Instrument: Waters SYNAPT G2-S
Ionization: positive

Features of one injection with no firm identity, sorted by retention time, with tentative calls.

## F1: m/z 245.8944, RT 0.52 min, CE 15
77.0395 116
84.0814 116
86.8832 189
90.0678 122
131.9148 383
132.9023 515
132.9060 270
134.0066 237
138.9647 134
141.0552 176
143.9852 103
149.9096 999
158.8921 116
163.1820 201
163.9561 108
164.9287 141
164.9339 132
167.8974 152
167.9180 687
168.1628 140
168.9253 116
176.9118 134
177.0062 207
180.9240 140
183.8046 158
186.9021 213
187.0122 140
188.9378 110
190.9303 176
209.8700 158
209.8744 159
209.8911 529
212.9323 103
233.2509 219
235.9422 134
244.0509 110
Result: Likely inorganic or metal-containing ion. A better scan would help confirm this.

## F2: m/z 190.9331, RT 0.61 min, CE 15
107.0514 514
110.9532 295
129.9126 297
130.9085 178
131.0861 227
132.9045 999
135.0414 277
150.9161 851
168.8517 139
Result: Likely inorganic or metal-containing ion. A better scan would help confirm this.

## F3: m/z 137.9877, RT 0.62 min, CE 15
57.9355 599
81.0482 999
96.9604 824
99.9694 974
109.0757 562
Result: Likely inorganic or metal-containing ion. A better scan would help confirm this.

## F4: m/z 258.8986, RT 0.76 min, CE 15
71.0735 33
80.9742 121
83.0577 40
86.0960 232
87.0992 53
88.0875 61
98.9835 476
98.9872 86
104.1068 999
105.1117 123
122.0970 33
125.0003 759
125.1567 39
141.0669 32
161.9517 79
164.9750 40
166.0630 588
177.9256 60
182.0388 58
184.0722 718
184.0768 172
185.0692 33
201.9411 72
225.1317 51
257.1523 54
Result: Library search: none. Formula: undetermined.

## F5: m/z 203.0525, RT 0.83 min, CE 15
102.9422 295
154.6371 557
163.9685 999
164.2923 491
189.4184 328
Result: Tentative composition C6H12NaO6+. May be an in-source fragment. Much of the strong signal is not assigned to this ion.

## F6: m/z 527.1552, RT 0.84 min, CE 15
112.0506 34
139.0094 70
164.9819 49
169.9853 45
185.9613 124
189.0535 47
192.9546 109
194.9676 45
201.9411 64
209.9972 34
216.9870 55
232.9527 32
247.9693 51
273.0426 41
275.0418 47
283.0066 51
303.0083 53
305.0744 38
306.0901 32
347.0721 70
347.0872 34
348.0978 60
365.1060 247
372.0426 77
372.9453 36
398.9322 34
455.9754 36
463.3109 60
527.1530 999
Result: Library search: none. Formula: undetermined. Neutral losses: C6H10O5 to 365.1060.

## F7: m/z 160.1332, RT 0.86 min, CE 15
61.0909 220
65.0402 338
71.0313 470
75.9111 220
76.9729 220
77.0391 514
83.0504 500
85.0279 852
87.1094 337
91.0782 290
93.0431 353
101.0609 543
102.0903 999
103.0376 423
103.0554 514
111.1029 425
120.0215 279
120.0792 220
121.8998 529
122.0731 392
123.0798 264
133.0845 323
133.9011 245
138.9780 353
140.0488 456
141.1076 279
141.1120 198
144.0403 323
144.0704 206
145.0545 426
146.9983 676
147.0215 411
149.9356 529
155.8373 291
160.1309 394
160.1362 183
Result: Tentative composition C8H18NO2+. The call may need more than this one scan.

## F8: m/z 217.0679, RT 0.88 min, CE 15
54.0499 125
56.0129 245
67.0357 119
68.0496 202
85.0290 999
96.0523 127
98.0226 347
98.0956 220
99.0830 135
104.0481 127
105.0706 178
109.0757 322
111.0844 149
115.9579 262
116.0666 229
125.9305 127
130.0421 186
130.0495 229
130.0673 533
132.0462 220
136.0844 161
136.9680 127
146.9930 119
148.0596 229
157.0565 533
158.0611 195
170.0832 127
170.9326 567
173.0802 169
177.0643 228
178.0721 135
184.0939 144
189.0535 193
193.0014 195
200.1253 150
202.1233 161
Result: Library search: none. Formula: undetermined. Neutral losses: CO2 to 173.0802.

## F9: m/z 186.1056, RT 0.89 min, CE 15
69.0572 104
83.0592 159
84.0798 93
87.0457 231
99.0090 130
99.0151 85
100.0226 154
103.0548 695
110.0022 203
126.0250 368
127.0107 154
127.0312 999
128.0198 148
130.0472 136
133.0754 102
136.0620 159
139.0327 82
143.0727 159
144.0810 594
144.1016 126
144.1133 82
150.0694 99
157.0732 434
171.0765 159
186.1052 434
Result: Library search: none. Formula: undetermined.

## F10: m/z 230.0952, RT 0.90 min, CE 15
68.0495 148 C4H6N+
69.0587 111
71.0680 114
82.9461 90
85.0286 972 C4H5O2+
86.0073 97
88.0234 121
94.0661 248 C6H8N+
97.0305 90
100.0228 97
102.0925 90
114.0922 94 C6H12NO+
116.0704 211 C5H10NO2+
127.0315 999 C5H7N2S+
128.0321 137
130.0298 114
130.0504 194
133.0602 101
134.0538 119
134.0602 146 C8H8NO+ loss of CH8N2OS
135.0564 131
136.0916 117
136.9682 95
139.0301 127
139.0636 97
141.0521 90
143.0296 218
157.0407 114
161.0475 124
161.0975 101
162.1144 117
166.0674 124
174.9969 97
185.1670 151
191.9738 218
193.0070 131
Result: Tentative composition C9H16N3O2S+. The call may need more than this one scan.

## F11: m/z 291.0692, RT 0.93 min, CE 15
110.9739 36
113.9402 59
115.9561 56
118.0878 106
123.0289 64 C3H7O5+
126.9482 95
136.0734 49
139.9540 41
140.9617 36
141.9730 38
145.0518 44
157.1551 34
159.0273 999 C5H4N4NaO+
159.1478 46
159.1678 56
163.9698 41
170.9698 67
174.0066 54
174.9932 81
179.0533 47 C5H8N4NaO2+
185.9174 72
185.9914 64
190.9613 64
190.9906 52
197.9638 67
198.9695 69
199.0316 59 C5H8N2NaO5+ loss of C5H4N2
201.0508 60 C7H9N2O5+ loss of C3H3N2Na
216.0883 49
219.0346 46
220.7714 38
228.0660 34
230.9866 52
248.0558 49
250.9519 56
291.0692 58 C10H12N4NaO5+ (precursor)
Result: Likely Inosine, O=c1nc[nH]c2c1ncn2C1OC(CO)C(O)C1O (C10H12N4O5, [M+Na]+). A better scan would help confirm this.
Ranked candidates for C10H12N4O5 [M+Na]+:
Inosine, O=c1nc[nH]c2c1ncn2C1OC(CO)C(O)C1O (0.87)
something else (0.13)

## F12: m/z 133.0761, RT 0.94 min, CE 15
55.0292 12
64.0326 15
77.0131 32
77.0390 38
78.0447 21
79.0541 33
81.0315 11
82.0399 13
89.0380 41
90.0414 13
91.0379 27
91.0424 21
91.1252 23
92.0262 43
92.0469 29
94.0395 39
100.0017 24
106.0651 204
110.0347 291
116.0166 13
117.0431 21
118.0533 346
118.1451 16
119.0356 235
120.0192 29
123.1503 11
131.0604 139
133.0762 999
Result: The ion is C8H9N2+. A better scan would help confirm this.

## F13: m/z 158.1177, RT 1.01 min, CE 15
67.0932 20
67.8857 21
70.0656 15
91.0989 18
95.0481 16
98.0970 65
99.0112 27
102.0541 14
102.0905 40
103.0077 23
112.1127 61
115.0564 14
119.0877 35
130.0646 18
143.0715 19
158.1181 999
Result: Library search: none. Formula: undetermined. Neutral losses: CH2O2 to 112.1127, C2H4O2 to 98.0970.

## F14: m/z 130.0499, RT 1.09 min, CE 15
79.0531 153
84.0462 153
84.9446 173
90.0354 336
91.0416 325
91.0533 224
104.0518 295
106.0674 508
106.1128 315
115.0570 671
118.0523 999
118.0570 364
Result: Tentative composition C5H8NO3+. A better scan would help confirm this. Much of the strong signal is not assigned to this ion.

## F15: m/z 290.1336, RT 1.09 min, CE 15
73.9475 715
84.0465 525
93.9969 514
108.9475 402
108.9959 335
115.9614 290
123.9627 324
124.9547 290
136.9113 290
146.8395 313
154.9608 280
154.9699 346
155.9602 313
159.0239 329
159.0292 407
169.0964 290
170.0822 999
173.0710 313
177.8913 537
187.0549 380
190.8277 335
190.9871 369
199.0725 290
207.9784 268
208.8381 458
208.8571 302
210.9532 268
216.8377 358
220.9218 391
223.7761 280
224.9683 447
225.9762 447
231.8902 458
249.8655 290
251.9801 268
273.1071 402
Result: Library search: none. Formula: undetermined. Neutral losses: C3H9NO2 to 199.0725.
